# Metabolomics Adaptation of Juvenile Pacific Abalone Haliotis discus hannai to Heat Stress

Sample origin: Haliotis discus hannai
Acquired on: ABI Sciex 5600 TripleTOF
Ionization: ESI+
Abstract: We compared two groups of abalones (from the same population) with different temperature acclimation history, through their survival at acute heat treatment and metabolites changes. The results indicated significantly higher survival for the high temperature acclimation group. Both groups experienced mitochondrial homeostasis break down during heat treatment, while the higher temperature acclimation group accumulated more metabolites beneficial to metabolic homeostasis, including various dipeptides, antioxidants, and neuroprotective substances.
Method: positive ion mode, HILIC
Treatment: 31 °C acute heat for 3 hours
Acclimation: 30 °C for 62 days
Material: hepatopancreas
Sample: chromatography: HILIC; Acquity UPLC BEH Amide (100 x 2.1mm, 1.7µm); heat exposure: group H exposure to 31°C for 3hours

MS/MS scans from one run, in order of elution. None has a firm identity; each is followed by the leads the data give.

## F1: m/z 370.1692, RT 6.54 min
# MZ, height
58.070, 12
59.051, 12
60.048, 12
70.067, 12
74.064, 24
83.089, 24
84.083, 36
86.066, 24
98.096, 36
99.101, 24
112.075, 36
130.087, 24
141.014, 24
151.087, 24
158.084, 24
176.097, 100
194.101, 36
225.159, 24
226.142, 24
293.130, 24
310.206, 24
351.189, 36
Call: By mass alone: 98.096 C6H12N+, 84.083 C5H10N+, 70.067 C4H8N+, 59.051 C3H7O+. Formula: undetermined. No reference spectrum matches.

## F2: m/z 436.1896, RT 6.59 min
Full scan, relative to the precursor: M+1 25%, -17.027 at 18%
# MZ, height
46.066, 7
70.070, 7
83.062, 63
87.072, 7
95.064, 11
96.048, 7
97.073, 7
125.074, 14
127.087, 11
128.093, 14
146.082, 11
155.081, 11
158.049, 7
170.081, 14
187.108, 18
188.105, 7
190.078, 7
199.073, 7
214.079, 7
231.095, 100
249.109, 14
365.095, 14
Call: By mass alone: 146.082 C6H12NO3+, 125.074 C6H9N2O+, 83.062 C4H7N2+, 46.066 C2H8N+. Formula: undetermined. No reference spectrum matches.

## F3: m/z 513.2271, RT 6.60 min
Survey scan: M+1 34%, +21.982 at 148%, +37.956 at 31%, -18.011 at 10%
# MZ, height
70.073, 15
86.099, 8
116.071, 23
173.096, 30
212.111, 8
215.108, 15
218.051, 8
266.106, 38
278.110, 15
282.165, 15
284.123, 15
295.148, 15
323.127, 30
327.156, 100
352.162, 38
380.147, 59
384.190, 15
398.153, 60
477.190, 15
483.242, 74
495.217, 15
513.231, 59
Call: Neutral losses: C5H7NO3 to 384.190. By mass alone: 116.071 C5H10NO2+. Formula: undetermined. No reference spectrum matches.

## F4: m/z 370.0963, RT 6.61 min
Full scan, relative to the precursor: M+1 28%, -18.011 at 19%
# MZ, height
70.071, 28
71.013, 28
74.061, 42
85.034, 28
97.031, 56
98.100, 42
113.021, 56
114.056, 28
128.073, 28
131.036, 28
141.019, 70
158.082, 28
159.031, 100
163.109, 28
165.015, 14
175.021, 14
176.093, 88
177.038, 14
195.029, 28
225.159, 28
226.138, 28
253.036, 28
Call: By mass alone: 114.056 C5H8NO2+, 74.061 C3H8NO+, 71.013 C3H3O2+. Formula: undetermined. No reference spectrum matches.

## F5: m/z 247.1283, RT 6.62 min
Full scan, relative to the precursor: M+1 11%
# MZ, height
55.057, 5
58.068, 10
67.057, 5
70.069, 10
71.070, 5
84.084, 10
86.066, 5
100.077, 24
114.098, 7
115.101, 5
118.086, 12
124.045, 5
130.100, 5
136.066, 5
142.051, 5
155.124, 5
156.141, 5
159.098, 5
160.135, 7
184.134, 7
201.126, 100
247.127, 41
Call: Neutral losses: CH2O2 to 201.126, C5H7NO3 to 118.086. Ranked ion formulas (unconfirmed): C10H19N2O5+, score 0.80. If right, neutral C10H18N2O5, [M+H]+. If C10H19N2O5+: assigned ions: 201.126 C9H17N2O3+, 160.135 C8H18NO2+, 156.141 C9H18NO+, 142.051 C6H8NO3+, 118.086 C5H12NO2+, 100.077 C5H10NO+. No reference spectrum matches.

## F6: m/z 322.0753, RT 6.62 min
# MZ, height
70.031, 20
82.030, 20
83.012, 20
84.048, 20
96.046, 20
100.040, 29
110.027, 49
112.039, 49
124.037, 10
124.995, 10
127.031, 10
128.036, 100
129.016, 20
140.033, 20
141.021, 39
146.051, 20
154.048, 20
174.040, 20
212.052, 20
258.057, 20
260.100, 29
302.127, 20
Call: By mass alone: 100.040 C4H6NO2+, 82.030 C4H4NO+. Formula: undetermined. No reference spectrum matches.

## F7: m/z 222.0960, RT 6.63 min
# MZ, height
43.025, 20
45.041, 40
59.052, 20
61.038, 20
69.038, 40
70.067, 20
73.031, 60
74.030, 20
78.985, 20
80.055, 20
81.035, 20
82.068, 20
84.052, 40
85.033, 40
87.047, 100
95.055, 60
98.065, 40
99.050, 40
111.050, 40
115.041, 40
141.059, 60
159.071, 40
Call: By mass alone: 81.035 C5H5O+, 70.067 C4H8N+. Formula: undetermined. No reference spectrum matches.

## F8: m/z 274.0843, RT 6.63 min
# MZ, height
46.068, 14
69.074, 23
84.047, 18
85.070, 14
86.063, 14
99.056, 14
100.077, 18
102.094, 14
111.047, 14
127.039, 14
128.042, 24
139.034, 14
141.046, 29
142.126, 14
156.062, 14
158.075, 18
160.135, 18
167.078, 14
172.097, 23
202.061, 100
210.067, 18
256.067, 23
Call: Ranked ion formulas (unconfirmed): C10H16N3O4S+, score 0.09. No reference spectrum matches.

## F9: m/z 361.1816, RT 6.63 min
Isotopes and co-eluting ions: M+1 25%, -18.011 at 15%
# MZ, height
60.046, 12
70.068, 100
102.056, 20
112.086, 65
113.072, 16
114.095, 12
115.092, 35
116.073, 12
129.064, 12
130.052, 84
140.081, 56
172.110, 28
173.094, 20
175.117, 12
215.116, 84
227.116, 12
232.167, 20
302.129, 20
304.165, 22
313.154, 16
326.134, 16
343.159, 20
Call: Tentative composition C13H25N6O6+. This spectrum alone may not be enough to confirm it.
Peaks:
304.165 C11H22N5O5+ (C2H3NO lost)
232.167 C10H22N3O3+
227.116 C9H15N4O3+
215.116 C8H15N4O3+
173.094 C7H13N2O3+
172.110 C7H14N3O2+
130.052 C5H8NO3+
116.073 C5H10NO2+
113.072 C5H9N2O+
112.086 C5H10N3+
102.056 C4H8NO2+
60.046 C2H6NO+

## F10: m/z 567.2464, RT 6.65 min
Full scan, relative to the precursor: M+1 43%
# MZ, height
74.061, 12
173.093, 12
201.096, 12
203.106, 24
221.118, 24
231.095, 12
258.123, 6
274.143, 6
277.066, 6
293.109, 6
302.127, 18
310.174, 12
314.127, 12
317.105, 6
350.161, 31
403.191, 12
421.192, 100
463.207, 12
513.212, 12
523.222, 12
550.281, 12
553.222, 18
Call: Neutral losses: C6H10O4 to 421.192. By mass alone: 74.061 C3H8NO+. Formula: undetermined. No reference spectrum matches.

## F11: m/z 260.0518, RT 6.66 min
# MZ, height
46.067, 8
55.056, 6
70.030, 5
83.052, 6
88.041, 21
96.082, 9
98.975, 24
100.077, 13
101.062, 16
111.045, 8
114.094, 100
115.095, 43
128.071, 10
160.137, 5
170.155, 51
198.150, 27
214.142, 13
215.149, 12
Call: By mass alone: 88.041 C3H6NO2+, 70.030 C3H4NO+. Formula: undetermined. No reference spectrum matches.

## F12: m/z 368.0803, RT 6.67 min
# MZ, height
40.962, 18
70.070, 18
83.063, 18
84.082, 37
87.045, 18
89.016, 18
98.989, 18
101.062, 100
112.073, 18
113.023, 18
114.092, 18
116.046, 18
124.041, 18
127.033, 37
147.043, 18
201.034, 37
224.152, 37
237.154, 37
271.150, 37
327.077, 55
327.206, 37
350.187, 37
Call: By mass alone: 101.062 C5H9O2+, 87.045 C4H7O2+, 84.082 C5H10N+. Formula: undetermined. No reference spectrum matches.

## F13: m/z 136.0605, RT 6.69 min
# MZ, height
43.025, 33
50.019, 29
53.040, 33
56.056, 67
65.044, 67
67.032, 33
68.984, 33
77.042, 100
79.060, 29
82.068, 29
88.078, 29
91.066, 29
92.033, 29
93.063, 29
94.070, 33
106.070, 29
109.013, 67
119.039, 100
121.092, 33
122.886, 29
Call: Tentative composition C5H6N5+. This spectrum alone may not be enough to confirm it. Some main peaks are unassigned, so the spectrum may be mixed.

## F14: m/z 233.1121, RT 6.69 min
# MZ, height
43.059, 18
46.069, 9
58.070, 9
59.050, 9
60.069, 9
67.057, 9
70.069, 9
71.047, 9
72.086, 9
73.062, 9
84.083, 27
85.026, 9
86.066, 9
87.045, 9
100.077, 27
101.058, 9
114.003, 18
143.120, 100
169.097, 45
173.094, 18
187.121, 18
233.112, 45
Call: Neutral losses: C2H4O2 to 173.094. By mass alone: 87.045 C4H7O2+, 59.050 C3H7O+. Formula: undetermined. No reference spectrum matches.

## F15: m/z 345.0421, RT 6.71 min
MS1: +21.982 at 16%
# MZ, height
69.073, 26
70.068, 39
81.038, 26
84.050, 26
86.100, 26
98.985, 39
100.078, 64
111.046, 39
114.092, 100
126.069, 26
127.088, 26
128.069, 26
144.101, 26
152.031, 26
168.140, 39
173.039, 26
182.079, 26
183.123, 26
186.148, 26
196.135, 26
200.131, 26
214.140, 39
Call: By mass alone: 111.046 C6H7O2+. Formula: undetermined. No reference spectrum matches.

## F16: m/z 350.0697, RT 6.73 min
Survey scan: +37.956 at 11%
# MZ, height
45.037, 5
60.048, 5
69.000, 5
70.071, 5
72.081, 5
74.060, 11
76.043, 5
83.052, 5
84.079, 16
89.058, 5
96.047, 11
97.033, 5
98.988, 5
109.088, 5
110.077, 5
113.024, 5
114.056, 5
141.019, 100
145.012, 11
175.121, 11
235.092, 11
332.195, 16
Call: By mass alone: 114.056 C5H8NO2+, 113.024 C5H5O3+, 74.060 C3H8NO+, 72.081 C4H10N+. Formula: undetermined. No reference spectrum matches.

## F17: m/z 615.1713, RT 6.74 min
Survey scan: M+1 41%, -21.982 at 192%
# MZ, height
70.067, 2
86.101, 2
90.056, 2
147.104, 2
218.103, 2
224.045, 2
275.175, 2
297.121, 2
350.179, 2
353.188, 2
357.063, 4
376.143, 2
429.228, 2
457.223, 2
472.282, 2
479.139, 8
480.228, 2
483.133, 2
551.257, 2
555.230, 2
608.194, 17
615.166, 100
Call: Neutral losses: C5H8O4 to 483.133. By mass alone: 90.056 C3H8NO2+, 70.067 C4H8N+. Formula: undetermined. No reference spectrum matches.

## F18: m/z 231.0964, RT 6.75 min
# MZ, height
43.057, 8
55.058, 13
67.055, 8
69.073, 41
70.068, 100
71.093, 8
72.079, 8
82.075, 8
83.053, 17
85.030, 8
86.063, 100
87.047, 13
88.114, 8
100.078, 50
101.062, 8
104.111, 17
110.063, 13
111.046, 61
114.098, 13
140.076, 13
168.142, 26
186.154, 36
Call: By mass alone: 101.062 C5H9O2+, 67.055 C5H7+. Formula: undetermined. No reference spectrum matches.

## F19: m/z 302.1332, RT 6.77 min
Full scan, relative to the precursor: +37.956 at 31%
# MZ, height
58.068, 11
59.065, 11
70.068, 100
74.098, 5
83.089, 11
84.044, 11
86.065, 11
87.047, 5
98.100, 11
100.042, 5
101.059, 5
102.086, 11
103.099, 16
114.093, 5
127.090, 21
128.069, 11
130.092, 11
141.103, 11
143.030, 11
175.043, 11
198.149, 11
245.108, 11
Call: Tentative composition C12H20N3O6+. Some main peaks are unassigned, so the spectrum may be mixed.

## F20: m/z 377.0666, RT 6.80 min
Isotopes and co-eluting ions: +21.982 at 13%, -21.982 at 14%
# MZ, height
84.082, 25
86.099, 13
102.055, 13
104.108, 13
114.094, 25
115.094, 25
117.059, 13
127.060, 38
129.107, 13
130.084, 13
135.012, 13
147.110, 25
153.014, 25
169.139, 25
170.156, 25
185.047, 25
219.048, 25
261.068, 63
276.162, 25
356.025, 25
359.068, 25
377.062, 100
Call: By mass alone: 114.094 C6H12NO+, 104.108 C5H14NO+, 102.055 C4H8NO2+, 84.082 C5H10N+. Formula: undetermined. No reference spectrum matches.

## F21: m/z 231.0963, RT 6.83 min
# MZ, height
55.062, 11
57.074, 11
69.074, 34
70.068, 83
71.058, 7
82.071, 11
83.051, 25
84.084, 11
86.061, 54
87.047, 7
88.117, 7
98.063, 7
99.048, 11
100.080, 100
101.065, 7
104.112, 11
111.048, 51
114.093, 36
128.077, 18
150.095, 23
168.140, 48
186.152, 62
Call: By mass alone: 86.061 C4H8NO+. Formula: undetermined. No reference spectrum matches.

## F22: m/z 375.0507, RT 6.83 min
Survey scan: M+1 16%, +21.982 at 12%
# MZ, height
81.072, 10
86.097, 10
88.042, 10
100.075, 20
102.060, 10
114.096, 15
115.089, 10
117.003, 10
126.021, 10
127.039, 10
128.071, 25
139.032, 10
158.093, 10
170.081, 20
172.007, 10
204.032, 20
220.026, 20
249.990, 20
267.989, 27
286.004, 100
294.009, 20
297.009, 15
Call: Neutral losses: C6H6 to 297.009. By mass alone: 86.097 C5H12N+, 81.072 C6H9+. Formula: undetermined. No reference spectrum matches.
